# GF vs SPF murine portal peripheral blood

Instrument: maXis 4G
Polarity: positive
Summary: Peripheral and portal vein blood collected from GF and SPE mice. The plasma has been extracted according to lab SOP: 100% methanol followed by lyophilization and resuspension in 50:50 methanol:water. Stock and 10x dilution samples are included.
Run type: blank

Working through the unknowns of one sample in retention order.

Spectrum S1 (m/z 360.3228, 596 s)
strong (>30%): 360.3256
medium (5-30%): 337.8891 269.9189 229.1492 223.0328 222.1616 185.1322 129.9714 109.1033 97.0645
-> Best ion formula, uncertain: C22H43NNaO+. Another ion of the same compound would help confirm this.

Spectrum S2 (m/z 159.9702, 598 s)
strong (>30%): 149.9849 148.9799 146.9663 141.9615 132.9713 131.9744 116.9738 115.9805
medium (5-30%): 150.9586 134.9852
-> Neutral losses: H2O to 141.9615, CO2 to 115.9805. Best ion formula, uncertain: C4H2NO4S+. Some main peaks are unassigned, so the spectrum may be mixed.

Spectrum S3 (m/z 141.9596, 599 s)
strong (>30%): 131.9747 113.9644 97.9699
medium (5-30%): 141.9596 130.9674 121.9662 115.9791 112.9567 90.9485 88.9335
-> Likely inorganic or metal-containing ion. Estimated probability 0.80.

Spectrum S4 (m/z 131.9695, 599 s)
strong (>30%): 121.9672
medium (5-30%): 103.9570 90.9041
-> Likely inorganic or metal-containing ion. Estimated probability 0.80.

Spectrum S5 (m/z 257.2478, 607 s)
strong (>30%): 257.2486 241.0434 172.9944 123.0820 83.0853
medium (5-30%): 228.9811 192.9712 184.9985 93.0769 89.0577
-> Best ion formula, uncertain: C16H33O2+.

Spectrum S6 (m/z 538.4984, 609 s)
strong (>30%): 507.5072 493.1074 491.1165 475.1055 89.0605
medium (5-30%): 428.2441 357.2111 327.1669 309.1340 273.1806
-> Not annotated.

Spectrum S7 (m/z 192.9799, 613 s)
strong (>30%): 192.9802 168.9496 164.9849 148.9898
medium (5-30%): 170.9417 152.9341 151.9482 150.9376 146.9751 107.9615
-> Likely inorganic or metal-containing ion. Estimated probability 0.80.

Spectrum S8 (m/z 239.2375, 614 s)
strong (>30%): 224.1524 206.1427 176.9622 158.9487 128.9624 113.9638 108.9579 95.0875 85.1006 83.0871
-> Best ion formula, uncertain: C16H31O+. Some main peaks are unassigned, so the spectrum may be mixed.

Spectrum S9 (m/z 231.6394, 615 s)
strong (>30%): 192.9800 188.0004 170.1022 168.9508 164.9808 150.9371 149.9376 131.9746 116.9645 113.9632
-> Unassigned.

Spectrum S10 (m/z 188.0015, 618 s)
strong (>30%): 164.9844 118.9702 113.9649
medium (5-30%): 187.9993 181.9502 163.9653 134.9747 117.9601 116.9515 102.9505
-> Likely inorganic or metal-containing ion. Estimated probability 0.65.

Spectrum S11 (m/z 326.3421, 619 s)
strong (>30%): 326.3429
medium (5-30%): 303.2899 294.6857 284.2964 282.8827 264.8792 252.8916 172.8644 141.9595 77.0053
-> Neutral losses: C3H6 to 284.2964.

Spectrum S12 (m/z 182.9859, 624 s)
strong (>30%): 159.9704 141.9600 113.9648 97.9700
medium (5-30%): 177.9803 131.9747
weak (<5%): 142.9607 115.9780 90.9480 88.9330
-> Likely inorganic or metal-containing ion. Estimated probability 0.80.

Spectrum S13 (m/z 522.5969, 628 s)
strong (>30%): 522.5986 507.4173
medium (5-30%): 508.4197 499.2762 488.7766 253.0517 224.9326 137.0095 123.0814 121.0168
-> Best ion formula, uncertain: C36H76N+.

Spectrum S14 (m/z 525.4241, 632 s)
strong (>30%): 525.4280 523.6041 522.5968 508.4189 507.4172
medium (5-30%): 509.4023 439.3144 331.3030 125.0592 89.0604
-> Neutral losses: H2O to 507.4172.

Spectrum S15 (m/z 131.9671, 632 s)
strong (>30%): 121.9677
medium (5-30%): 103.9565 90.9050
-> Likely inorganic or metal-containing ion. Estimated probability 0.80.

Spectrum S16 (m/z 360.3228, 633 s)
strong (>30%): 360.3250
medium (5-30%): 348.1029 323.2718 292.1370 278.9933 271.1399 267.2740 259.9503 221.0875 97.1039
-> Best ion formula, uncertain: C22H43NNaO+. Another ion of the same compound would help confirm this. Some main peaks are unassigned, so the spectrum may be mixed.

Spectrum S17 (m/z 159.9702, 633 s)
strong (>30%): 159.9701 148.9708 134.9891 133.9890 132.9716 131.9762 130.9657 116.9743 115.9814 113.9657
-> Neutral losses: CO to 131.9762, CO2 to 115.9814, CH2O2 to 113.9657. Peaks explained: 131.9762 C3H2NO3S+, 115.9814 C3H2NO2S+, 113.9657 C3NO2S+. Best ion formula, uncertain: C4H2NO4S+.

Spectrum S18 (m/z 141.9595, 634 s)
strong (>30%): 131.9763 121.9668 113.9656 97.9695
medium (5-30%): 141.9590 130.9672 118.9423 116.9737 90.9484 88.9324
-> Likely inorganic or metal-containing ion. Estimated probability 0.80.

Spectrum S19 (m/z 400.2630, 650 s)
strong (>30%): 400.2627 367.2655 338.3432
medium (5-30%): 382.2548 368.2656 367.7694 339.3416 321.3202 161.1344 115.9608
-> Neutral losses: H2O to 382.2548.

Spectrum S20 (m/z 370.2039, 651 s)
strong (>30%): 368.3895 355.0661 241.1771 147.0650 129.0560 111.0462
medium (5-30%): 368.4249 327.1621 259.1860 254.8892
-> Unassigned.

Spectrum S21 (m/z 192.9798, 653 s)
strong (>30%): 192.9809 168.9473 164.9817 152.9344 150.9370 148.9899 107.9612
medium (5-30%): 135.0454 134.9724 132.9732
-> Likely inorganic or metal-containing ion. Estimated probability 0.65.

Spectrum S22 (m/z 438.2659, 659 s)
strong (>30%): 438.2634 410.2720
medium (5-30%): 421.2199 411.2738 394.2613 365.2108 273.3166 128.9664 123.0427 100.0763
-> Unassigned.

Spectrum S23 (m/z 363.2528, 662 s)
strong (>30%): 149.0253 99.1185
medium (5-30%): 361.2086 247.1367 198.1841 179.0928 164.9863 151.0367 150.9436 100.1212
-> Fragment formulas: 149.0253 C8H5O3+, 99.1185 C7H15+. Ion C22H35O4+, likely [M+H]+ of C22H34O4; structure open. Estimated probability 0.79.
Structure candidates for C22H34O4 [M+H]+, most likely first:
bis(3,4-dimethylpentyl) benzene-1,2-dicarboxylate, CC(C)C(C)CCOC(=O)c1ccccc1C(=O)OCCC(C)C(C)C (8%)
Diisoheptyl phthalate, CC(C)CCCCOC(=O)c1ccccc1C(=O)OCCCCC(C)C (8%)
not listed (84%)

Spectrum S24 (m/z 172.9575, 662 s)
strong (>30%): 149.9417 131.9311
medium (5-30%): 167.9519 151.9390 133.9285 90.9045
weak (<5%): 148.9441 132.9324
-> Likely inorganic or metal-containing ion. Estimated probability 0.80.

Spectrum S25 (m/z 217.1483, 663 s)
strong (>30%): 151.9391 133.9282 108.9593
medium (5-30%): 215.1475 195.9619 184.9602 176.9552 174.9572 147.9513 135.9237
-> No confident match or formula.

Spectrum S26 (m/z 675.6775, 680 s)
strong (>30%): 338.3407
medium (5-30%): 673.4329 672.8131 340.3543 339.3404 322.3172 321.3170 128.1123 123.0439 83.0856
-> Best ion formula, uncertain: C44H87N2O2+. Another ion of the same compound would help confirm this.

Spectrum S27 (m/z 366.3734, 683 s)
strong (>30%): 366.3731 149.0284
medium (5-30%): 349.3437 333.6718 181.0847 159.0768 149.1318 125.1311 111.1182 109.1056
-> Unknown.

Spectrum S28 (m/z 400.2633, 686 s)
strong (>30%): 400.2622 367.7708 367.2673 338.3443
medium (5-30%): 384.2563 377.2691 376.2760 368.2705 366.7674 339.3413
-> No annotation.

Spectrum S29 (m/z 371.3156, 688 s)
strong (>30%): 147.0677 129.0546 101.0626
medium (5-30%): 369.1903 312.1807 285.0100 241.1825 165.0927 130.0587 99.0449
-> Assigned ions: 241.1825 C14H25O3+, 165.0927 C10H13O2+, 99.0449 C5H7O2+. Best ion formula, uncertain: C22H43O4+. Some main peaks are unassigned, so the spectrum may be mixed.

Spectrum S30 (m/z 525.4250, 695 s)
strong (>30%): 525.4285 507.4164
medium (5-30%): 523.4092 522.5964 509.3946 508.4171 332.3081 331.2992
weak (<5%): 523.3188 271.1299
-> Neutral losses: H2O to 507.4164.
